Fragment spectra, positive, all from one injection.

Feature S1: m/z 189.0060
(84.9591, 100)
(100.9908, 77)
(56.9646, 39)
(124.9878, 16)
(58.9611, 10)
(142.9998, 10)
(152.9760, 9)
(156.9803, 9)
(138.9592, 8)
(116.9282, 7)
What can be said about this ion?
Likely calcium adduct ion: CaC5H9O5+. (p = 0.86). Eluted at 172 s.

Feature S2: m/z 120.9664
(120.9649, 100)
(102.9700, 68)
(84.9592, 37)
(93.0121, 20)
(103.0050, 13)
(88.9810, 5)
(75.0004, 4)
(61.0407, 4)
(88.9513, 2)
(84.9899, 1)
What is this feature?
Reads as inorganic or metal-containing ion. (p = 0.80). Eluted at 172 s.

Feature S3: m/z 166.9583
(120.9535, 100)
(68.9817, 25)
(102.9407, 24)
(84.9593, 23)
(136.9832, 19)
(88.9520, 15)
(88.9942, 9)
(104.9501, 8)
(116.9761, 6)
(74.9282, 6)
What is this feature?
Reads as inorganic or metal-containing ion. (p = 0.80). Eluted at 176 s.

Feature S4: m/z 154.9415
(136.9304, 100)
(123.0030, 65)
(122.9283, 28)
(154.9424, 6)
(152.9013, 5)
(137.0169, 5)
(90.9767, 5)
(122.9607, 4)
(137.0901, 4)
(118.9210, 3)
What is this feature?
Reads as inorganic or metal-containing ion. (p = 0.80). Eluted at 179 s.

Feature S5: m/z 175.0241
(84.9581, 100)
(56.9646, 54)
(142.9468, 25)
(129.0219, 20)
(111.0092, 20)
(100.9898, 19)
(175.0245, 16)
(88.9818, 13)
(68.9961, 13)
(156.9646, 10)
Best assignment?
Ion formula probably C6H7O6+. A better scan would help confirm this. Much of the strong signal is not assigned to this ion. Eluted at 180 s.

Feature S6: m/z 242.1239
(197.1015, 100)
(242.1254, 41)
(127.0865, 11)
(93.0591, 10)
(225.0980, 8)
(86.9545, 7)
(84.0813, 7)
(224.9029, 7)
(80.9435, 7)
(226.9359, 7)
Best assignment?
Ion formula probably C9H16N5O3+. (p = 0.55). Eluted at 180 s.

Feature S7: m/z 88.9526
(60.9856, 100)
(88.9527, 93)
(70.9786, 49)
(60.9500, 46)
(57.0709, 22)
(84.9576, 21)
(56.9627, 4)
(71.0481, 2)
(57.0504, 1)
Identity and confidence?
Reads as inorganic or metal-containing ion. (p = 0.80). Eluted at 180 s.

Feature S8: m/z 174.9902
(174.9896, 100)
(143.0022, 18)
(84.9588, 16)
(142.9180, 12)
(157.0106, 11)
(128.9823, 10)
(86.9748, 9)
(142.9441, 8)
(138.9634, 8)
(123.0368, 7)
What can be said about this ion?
Reads as inorganic or metal-containing ion. A better scan would help confirm this. (p = 0.78). Eluted at 181 s.

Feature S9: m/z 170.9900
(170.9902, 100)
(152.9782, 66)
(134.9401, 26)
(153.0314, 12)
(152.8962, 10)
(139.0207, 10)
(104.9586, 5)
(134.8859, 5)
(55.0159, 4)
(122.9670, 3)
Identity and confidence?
Assigned ions: 152.9782 C4H2NaO5+, 55.0159 CH4NaO+. Tentatively dihydroxyfumaric acid, O=C(O)C(O)=C(O)C(=O)O (C4H4O6, [M+Na]+). (p = 0.60). Eluted at 183 s.
Ranked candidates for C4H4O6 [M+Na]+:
  dihydroxyfumaric acid, O=C(O)C(O)=C(O)C(=O)O (0.60)
  not listed (0.40)

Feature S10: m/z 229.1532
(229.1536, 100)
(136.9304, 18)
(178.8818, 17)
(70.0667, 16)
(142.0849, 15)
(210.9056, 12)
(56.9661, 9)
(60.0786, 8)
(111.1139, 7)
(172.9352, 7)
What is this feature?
Ion formula probably C11H21N2O3+. The call may need more than this one scan. Eluted at 186 s.

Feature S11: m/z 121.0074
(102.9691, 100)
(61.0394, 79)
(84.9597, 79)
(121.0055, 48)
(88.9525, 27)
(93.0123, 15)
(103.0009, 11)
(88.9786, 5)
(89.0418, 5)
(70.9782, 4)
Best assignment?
Reads as inorganic or metal-containing ion. (p = 0.80). Eluted at 187 s.

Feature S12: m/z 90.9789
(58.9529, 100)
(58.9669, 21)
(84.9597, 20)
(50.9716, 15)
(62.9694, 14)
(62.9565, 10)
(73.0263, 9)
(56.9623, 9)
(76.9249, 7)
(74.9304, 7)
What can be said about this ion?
Reads as inorganic or metal-containing ion. (p = 0.80). Eluted at 188 s.

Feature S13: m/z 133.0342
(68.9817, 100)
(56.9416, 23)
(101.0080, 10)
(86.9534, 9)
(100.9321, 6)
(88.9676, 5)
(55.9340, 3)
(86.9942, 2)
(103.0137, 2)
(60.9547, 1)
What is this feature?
Likely magnesium adduct ion: MgC3H9O4+. (p = 0.74). Eluted at 189 s.

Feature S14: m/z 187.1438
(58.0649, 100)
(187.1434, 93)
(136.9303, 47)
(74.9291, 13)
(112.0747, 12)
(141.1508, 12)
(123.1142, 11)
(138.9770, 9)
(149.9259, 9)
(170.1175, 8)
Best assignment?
C9H19N2O2+; most likely C9H18N2O2 as [M+H]+. No structure assigned. A better scan would help confirm this. (p = 0.72). Eluted at 189 s.

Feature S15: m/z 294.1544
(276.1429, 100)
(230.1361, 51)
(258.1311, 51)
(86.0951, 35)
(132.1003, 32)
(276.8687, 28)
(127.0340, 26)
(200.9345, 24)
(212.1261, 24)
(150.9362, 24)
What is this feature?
Peaks explained: 276.1429 C12H22NO6+, 258.1311 C12H20NO5+, 212.1261 C11H18NO3+, 86.0951 C5H12N+. C12H24NO7+; most likely C12H23NO7 as [M+H]+. No structure assigned. Eluted at 194 s.

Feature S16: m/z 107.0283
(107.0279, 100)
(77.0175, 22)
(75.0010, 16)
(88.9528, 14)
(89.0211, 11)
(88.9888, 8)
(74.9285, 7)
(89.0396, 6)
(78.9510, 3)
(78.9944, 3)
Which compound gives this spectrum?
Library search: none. No formula scored well. Mass differences fit CH2O to 77.0175, CH4O to 75.0010. Eluted at 196 s.

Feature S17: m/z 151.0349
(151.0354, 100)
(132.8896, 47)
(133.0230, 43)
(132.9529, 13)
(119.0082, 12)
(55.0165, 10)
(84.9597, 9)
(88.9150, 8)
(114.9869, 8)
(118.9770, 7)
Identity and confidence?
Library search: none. No formula scored well. Mass differences fit CH4O to 119.0082. Eluted at 201 s.

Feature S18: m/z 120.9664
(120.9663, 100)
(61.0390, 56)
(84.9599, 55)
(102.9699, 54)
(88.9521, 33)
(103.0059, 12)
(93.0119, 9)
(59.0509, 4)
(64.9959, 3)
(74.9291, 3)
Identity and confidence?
Reads as inorganic or metal-containing ion. (p = 0.80). Eluted at 203 s.

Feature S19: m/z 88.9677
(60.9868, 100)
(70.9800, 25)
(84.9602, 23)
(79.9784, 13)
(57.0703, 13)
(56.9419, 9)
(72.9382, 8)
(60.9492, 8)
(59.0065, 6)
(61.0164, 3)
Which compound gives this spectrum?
Reads as inorganic or metal-containing ion. (p = 0.80). Eluted at 204 s.

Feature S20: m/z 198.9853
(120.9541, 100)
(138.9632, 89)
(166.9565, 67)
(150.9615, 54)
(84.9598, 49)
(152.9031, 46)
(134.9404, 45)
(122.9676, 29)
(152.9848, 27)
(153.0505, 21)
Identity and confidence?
Reads as inorganic or metal-containing ion. A better scan would help confirm this. (p = 0.72). Eluted at 207 s.

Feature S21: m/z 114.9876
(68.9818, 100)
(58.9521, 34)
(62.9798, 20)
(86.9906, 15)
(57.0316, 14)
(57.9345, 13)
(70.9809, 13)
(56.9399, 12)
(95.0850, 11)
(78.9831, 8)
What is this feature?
Reads as inorganic or metal-containing ion. (p = 0.80). Eluted at 207 s.

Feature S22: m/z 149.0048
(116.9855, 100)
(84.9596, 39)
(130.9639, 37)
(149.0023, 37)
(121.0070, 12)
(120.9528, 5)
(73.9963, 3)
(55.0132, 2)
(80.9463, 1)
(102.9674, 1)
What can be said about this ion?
Reads as inorganic or metal-containing ion. (p = 0.80). Eluted at 209 s.

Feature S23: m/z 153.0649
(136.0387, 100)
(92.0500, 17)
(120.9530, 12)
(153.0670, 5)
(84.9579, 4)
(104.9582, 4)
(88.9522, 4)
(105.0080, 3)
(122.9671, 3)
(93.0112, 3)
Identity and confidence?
C7H9N2O2+; most likely C7H8N2O2 as [M+H]+. No structure assigned. A better scan would help confirm this. (p = 0.93). Eluted at 210 s.
Ranked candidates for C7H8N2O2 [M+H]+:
  N1-Methyl-4-pyridone-3-carboxamide, Cn1ccc(=O)c(C(N)=O)c1 (0.33)
  not listed (0.67)

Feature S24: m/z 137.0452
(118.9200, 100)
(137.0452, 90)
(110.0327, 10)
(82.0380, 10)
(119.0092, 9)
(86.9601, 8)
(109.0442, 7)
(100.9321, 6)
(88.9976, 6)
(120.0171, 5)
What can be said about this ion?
Ion formula probably C5H5N4O+. The call may need more than this one scan. Eluted at 211 s.

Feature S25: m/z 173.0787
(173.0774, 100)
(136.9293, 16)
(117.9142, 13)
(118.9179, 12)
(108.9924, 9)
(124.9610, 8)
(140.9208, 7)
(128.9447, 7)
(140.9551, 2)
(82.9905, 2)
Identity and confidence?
Reads as inorganic or metal-containing ion. A better scan would help confirm this. (p = 0.72). Eluted at 215 s.

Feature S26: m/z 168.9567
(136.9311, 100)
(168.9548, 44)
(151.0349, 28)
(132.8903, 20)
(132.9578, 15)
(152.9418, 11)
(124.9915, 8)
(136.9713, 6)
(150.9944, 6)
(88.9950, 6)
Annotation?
Reads as inorganic or metal-containing ion. A better scan would help confirm this. (p = 0.78). Eluted at 216 s.

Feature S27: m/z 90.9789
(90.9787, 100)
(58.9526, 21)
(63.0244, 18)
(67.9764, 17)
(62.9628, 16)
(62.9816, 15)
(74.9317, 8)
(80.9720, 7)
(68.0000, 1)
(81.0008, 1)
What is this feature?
Reads as inorganic or metal-containing ion. (p = 0.80). Eluted at 219 s.

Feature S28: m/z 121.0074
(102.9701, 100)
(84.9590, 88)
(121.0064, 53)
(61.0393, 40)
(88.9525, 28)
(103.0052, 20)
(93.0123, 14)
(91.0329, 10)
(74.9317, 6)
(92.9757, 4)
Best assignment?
Reads as inorganic or metal-containing ion. (p = 0.80). Eluted at 220 s.

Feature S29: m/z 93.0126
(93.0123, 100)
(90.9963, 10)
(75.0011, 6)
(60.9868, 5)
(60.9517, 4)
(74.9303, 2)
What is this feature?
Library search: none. No formula scored well. Mass differences fit H2O to 75.0011, CH4O to 60.9868. Eluted at 221 s.

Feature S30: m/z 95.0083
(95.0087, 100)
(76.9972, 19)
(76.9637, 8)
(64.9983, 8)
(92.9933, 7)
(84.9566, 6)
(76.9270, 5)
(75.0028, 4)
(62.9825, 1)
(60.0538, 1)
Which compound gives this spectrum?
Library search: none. No formula scored well. Mass differences fit H2O to 76.9972, HF to 75.0028, CH2O to 64.9983. Eluted at 222 s.

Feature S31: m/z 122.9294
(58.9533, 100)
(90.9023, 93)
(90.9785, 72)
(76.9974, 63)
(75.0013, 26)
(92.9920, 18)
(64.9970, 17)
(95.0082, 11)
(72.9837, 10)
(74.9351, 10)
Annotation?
Reads as inorganic or metal-containing ion. (p = 0.80). Eluted at 223 s.

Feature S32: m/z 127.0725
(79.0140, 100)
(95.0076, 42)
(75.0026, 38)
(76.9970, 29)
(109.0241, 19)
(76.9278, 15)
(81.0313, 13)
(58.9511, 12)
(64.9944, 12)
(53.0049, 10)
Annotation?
Ion formula probably C5H12NaO2+. This ion alone may not settle the call. Much of the strong signal is not assigned to this ion. Eluted at 224 s.

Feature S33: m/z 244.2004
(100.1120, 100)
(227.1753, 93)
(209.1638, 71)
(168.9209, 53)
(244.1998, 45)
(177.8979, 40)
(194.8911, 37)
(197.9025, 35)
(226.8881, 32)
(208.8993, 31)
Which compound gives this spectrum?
Ion formula probably C12H26N3O2+. Much of the strong signal is not assigned to this ion. Eluted at 224 s.

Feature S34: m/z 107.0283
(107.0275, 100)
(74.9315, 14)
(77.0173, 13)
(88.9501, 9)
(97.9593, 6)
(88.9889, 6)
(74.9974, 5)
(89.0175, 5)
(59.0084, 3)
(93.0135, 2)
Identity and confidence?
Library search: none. No formula scored well. Mass differences fit H2O to 89.0175, CH2O to 77.0173. Eluted at 226 s.

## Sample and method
Species: Mus musculus
Mass spectrometer: 6545 Q-TOF LC/MS
Study design: Bronchoalveolar lavage fluid from mice with or without induced acute respiratory distress syndrome (ARDS) was profiled by untargeted LC-MS/MS. ARDS mice received sham, LPS, or engineered extracellular vesicles (IL4 or IL10) treatments, compared with healthy controls.
Health: ARDS
Latitude and longitude as deposited: 40.00 N, 83.02 W
Extract: chloroform-methanol-water (1:3:1)
Material: bronchoalveolar lavage fluid
Treatment: ARDS, engineered EVs (IL4)
Project: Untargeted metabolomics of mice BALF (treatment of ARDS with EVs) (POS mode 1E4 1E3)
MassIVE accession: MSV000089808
